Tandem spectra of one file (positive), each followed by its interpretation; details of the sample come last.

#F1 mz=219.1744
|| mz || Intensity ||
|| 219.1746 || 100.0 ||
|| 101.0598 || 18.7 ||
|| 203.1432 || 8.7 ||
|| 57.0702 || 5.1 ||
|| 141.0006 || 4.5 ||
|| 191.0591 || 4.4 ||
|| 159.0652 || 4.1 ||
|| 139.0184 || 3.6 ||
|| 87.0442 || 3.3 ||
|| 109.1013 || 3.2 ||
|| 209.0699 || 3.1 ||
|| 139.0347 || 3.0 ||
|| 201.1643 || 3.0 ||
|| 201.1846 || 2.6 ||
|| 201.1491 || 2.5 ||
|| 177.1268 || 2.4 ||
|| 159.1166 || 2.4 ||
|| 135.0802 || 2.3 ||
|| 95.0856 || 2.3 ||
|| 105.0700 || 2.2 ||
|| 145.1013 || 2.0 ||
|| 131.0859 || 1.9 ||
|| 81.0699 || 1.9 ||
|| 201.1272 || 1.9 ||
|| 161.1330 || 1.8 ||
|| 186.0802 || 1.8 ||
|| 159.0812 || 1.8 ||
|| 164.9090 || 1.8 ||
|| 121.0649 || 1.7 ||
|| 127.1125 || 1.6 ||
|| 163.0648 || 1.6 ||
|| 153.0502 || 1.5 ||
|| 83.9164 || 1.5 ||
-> Ion formula probably C15H23O+. RT 7.2 min.

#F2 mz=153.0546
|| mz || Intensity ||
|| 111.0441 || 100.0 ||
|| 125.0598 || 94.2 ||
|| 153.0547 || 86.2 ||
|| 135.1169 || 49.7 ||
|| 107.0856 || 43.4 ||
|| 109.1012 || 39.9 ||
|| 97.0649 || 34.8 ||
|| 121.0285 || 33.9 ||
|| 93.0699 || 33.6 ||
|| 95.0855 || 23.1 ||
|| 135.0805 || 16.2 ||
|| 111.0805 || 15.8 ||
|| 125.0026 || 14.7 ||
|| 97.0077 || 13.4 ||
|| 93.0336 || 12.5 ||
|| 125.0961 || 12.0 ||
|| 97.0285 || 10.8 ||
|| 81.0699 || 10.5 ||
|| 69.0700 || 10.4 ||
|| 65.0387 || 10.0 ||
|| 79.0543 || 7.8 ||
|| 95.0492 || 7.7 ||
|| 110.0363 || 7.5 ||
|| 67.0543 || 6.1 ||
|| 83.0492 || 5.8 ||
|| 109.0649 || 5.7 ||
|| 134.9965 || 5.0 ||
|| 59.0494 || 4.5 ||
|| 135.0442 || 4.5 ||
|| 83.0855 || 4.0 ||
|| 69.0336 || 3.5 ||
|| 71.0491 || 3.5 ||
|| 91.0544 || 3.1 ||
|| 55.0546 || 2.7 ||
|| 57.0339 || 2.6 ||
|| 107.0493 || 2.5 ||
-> Likely formula C8H8O3 ([M+H]+, ion C8H9O3+). (p = 0.75). RT 7.2 min.
Peak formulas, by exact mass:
153.0547 = precursor
135.0442 = C8H7O2+ (loss of H2O)
125.0598 = C7H9O2+ (loss of CO)
121.0285 = C7H5O2+ (loss of CH4O)
111.0441 = C6H7O2+ (loss of C2H2O)
109.0649 = C7H9O+ (loss of CO2)
97.0649 = C6H9O+ (loss of C2O2)
97.0285 = C5H5O2+ (loss of C3H4O)
95.0492 = C6H7O+ (loss of C2H2O2)
93.0336 = C6H5O+ (loss of C2H4O2)
83.0492 = C5H7O+ (loss of C3H2O2)
81.0699 = C6H9+ (loss of C2O3)
79.0543 = C6H7+ (loss of C2H2O3)
69.0700 = C5H9+ (loss of C3O3)
67.0543 = C5H7+ (loss of C3H2O3)
65.0387 = C5H5+ (loss of C3H4O3)

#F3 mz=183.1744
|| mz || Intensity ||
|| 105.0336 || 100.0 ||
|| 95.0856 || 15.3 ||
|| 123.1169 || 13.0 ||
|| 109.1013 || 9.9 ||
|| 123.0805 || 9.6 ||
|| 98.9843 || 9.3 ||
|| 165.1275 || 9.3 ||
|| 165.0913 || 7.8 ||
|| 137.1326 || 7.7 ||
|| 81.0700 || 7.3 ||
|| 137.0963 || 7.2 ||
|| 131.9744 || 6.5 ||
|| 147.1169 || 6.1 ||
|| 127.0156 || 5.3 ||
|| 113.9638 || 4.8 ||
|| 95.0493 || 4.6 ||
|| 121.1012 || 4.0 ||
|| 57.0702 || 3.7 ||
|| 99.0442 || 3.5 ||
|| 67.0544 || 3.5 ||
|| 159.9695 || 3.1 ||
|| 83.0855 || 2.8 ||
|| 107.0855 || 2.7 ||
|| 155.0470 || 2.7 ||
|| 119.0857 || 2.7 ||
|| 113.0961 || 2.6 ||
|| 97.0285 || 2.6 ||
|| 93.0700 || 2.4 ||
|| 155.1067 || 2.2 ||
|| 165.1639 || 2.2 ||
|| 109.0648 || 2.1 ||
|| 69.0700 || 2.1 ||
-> Likely formula C12H22O ([M+H]+, ion C12H23O+). RT 7.3 min.

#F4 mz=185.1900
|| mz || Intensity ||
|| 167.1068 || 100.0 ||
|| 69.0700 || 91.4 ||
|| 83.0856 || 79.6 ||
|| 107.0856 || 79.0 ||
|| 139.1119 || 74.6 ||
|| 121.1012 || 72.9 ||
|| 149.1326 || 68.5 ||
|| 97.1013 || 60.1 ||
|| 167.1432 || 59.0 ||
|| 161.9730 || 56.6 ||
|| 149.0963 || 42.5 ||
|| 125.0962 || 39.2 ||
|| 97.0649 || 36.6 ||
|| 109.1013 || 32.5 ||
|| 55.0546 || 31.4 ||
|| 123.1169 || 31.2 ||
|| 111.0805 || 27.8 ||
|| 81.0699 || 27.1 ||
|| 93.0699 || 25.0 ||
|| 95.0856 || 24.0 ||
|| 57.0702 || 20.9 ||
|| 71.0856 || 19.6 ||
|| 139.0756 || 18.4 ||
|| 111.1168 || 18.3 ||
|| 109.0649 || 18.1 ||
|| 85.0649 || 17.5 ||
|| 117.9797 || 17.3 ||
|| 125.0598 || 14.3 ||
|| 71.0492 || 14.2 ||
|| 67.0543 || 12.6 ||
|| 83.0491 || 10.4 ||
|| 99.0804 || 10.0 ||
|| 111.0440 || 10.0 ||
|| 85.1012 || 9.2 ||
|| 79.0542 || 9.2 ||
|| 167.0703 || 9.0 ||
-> Likely formula C12H24O ([M+H]+, ion C12H25O+). RT 7.3 min.

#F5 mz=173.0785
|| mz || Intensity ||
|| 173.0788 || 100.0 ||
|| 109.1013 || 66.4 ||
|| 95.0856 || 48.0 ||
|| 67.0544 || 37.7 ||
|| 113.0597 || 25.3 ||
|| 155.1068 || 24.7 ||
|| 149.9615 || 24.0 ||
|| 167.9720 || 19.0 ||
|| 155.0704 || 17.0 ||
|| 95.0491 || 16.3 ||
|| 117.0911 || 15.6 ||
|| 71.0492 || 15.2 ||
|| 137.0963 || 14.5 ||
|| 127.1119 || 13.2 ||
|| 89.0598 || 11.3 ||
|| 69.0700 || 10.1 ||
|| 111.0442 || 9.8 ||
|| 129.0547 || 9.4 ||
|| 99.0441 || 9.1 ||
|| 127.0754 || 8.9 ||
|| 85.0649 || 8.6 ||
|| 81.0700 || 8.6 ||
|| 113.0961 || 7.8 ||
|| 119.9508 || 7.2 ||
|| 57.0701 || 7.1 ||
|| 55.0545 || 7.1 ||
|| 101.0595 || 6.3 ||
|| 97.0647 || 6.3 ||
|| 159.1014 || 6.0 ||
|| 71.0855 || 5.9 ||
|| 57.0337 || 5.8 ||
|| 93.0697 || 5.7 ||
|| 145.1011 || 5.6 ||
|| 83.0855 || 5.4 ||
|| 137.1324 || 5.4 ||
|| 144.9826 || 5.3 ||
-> Likely formula C6H14O4 ([M+Na]+, ion C6H14NaO4+). RT 7.2 min.

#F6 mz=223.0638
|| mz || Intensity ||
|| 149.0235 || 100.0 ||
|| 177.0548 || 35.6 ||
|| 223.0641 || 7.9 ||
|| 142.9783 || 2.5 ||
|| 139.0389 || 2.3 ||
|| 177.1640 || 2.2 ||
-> Reads as calcium adduct ion (CaC10H15O3+). (p = 0.57). RT 7.2 min.

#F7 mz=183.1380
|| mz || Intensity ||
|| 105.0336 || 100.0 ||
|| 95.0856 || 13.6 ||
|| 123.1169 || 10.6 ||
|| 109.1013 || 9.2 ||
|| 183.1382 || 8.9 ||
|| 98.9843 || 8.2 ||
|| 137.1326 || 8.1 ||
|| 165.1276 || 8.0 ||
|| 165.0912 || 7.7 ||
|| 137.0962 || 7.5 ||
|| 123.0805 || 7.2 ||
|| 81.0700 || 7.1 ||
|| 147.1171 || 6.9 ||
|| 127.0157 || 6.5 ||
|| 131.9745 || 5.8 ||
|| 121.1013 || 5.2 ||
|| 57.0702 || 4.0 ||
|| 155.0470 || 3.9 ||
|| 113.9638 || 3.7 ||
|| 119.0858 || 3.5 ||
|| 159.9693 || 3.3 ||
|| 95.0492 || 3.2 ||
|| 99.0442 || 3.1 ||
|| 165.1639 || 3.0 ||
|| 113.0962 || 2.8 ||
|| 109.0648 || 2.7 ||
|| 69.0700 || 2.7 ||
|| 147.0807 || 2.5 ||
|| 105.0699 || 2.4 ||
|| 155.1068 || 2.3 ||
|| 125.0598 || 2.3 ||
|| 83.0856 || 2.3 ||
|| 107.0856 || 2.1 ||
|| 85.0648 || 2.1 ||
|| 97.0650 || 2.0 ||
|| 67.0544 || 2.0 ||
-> Likely formula C11H18O2 ([M+H]+, ion C11H19O2+). Much of the strong signal is not assigned to this ion. RT 7.2 min.

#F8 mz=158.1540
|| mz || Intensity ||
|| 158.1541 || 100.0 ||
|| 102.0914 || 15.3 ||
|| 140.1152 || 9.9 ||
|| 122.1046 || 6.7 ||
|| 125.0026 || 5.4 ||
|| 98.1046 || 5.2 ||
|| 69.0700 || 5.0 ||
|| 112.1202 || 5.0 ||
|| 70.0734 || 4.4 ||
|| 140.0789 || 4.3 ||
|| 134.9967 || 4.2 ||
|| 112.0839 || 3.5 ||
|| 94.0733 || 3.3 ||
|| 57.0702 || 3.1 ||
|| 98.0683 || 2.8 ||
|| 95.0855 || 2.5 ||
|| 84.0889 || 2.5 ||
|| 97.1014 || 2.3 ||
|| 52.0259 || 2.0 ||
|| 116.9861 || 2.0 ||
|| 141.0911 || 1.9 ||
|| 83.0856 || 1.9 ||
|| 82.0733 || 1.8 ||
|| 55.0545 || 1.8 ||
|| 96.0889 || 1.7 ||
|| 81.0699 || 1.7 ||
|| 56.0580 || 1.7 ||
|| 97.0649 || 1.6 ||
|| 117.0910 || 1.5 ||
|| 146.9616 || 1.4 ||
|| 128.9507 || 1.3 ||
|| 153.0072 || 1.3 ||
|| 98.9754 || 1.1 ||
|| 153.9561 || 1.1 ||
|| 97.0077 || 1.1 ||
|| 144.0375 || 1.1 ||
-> Likely formula C9H19NO ([M+H]+, ion C9H20NO+). RT 7.2 min.

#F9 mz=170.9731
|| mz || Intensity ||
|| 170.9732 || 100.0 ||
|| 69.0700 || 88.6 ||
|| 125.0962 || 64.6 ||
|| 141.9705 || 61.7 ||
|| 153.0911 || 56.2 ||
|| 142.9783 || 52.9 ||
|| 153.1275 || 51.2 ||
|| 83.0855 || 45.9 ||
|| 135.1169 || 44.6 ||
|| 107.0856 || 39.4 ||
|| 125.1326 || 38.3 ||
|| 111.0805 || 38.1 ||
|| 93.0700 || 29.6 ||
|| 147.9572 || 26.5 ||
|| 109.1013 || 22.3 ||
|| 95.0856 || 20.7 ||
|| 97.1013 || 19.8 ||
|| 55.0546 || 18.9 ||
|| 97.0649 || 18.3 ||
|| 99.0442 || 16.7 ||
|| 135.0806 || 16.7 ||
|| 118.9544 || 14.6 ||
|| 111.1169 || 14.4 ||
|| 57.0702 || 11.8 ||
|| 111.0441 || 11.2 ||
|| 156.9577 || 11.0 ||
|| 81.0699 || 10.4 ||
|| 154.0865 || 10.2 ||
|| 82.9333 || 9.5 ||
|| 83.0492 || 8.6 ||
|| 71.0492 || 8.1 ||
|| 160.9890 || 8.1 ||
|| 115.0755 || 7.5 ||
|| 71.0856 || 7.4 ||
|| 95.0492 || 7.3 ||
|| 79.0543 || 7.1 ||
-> Neutral losses: CO to 142.9783. Formula: undetermined. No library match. RT 7.4 min.

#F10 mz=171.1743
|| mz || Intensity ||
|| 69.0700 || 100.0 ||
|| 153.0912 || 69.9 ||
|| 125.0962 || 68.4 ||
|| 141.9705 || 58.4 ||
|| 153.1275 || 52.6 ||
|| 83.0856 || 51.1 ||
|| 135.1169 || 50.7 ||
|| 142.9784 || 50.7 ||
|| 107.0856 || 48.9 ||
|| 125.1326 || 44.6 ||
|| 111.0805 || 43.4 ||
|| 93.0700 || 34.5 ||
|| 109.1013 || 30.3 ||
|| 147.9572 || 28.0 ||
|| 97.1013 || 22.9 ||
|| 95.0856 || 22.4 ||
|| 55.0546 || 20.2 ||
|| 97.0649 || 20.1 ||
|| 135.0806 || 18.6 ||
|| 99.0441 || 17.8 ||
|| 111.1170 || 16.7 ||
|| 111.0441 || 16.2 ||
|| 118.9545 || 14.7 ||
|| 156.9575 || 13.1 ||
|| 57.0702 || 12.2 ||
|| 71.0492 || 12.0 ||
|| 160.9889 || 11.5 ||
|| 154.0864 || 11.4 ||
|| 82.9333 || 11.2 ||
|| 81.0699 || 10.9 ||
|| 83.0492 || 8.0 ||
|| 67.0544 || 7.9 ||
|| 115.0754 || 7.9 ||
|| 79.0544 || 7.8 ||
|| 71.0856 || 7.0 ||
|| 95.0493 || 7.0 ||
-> Likely formula C11H22O ([M+H]+, ion C11H23O+). Much of the strong signal is not assigned to this ion. RT 7.3 min.

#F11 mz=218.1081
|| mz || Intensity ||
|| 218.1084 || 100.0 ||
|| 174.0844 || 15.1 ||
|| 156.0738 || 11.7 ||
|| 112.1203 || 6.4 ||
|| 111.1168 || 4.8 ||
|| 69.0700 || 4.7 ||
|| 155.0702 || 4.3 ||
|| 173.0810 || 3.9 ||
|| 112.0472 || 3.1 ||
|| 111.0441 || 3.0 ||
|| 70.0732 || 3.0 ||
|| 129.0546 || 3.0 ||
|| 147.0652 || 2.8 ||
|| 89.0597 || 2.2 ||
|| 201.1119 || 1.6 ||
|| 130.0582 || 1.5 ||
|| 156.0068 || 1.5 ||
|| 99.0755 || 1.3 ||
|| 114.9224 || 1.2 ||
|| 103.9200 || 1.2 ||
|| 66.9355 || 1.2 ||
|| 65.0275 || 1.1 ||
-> Formula: undetermined. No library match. RT 7.2 min.

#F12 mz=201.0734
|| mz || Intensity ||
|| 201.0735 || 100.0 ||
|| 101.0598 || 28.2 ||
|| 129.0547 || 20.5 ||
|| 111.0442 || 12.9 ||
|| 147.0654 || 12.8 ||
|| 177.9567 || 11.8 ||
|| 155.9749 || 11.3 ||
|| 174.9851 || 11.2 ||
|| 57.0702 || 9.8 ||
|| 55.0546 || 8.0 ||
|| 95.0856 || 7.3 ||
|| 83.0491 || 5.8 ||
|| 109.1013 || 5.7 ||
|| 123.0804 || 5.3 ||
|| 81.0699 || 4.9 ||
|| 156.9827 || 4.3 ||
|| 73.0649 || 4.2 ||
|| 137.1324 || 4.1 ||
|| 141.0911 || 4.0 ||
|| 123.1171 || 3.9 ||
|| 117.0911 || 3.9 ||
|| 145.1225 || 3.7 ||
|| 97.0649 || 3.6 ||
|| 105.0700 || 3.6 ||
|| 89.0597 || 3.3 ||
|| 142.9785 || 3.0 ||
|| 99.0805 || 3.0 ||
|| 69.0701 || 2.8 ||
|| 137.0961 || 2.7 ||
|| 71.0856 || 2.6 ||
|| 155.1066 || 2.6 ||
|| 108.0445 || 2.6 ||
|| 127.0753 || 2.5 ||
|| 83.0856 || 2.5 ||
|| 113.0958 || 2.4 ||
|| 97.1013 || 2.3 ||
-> Ion formula probably C7H14NaO5+. The call may need more than this one scan. (p = 0.73). RT 7.3 min.
Peak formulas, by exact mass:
201.0735 = precursor
147.0654 = C6H11O4+ (loss of CH3NaO)
129.0547 = C6H9O3+ (loss of CH5NaO2)
127.0753 = C7H11O2+ (loss of H3NaO3)
117.0911 = C6H13O2+ (loss of CHNaO3)
111.0442 = C6H7O2+ (loss of CH7NaO3)
101.0598 = C5H9O2+ (loss of C2H5NaO3)
99.0805 = C6H11O+ (loss of CH3NaO4)
97.0649 = C6H9O+ (loss of CH5NaO4)
89.0597 = C4H9O2+ (loss of C3H5NaO3)
83.0856 = C6H11+ (loss of CH3NaO5)
83.0491 = C5H7O+ (loss of C2H7NaO4)
81.0699 = C6H9+ (loss of CH5NaO5)
73.0649 = C4H9O+ (loss of C3H5NaO4)
71.0856 = C5H11+ (loss of C2H3NaO5)
69.0701 = C5H9+ (loss of C2H5NaO5)
57.0702 = C4H9+ (loss of C3H5NaO5)
55.0546 = C4H7+ (loss of C3H7NaO5)

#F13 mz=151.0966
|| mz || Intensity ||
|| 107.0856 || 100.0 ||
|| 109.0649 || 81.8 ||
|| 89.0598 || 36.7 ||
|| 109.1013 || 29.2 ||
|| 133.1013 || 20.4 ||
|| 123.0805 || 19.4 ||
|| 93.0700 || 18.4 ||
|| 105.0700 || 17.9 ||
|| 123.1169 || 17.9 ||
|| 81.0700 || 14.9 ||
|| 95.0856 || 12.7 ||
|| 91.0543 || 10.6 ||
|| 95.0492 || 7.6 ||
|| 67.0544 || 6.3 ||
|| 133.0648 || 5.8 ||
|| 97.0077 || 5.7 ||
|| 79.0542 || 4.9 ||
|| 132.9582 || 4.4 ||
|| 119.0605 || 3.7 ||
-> Likely formula C6H14O4 ([M+H]+, ion C6H15O4+). Much of the strong signal is not assigned to this ion. RT 7.3 min.

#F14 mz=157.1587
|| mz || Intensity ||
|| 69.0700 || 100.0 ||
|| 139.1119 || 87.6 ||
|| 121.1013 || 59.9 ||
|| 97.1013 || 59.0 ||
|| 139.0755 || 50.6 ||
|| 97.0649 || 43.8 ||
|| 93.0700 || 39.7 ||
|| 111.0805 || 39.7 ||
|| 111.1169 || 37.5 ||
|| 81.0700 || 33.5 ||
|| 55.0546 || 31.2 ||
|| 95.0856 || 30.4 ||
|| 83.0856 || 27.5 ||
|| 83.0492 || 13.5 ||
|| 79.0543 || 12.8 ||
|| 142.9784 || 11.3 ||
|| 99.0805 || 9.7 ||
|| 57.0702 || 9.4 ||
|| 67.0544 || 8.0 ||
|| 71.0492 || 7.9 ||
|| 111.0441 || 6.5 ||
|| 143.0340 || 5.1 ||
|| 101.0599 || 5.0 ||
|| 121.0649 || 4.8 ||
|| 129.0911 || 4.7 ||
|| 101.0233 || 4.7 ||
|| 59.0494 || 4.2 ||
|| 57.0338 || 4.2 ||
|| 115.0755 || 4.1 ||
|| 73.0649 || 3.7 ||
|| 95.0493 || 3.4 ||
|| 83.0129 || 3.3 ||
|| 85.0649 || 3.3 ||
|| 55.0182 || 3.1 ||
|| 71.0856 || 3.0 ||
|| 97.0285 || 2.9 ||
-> Likely formula C10H20O ([M+H]+, ion C10H21O+). RT 7.2 min.

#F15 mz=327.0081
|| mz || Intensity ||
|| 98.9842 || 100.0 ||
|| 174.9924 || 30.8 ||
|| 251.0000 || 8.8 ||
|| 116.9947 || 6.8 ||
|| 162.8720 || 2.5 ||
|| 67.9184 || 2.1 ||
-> Ion formula probably C9H19Cl3O4P+. Class: Organic phosphoric acids and derivatives. (p = 0.88). RT 7.4 min.
Ranked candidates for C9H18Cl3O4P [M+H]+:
0.30 Tris(1-chloro-2-propyl)phosphate, CC(CCl)OP(=O)(OC(C)CCl)OC(C)CCl
0.04 Tris(2-chloropropyl) phosphate, CC(Cl)COP(=O)(OCC(C)Cl)OCC(C)Cl
0.66 other

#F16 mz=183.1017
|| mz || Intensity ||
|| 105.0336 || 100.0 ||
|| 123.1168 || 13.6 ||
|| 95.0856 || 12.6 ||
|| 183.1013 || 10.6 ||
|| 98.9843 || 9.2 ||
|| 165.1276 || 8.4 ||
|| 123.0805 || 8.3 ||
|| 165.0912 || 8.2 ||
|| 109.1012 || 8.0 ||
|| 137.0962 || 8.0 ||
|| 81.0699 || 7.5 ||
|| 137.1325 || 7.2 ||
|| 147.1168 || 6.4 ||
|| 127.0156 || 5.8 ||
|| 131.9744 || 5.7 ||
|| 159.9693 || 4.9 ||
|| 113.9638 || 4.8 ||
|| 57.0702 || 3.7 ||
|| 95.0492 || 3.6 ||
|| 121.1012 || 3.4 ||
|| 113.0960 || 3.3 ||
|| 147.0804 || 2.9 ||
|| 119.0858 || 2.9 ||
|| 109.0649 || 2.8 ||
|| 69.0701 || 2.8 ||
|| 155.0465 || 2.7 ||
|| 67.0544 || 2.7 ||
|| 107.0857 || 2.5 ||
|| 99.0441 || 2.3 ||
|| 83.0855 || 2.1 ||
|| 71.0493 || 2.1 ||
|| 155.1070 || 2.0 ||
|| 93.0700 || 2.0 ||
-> Likely formula C10H14O3 ([M+H]+, ion C10H15O3+). (p = 0.82). RT 7.2 min.
Peak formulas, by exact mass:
183.1013 = precursor
165.0912 = C10H13O2+ (loss of H2O)
137.0962 = C9H13O+ (loss of CH2O2)
123.0805 = C8H11O+ (loss of C2H4O2)
109.1012 = C8H13+ (loss of C2H2O3)
105.0336 = C7H5O+ (loss of C3H10O2)
95.0856 = C7H11+ (loss of C3H4O3)
81.0699 = C6H9+ (loss of C4H6O3)

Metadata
Mass spectrometer: Q Exactive HF
Study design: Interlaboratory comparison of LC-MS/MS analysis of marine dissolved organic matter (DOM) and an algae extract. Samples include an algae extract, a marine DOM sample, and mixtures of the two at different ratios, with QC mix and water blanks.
Sample: method: positive mode LC-MS/MS, Q Exactive HF; run type: blank
Dataset: DOM Interlab-LCMS 2021 - Lab24
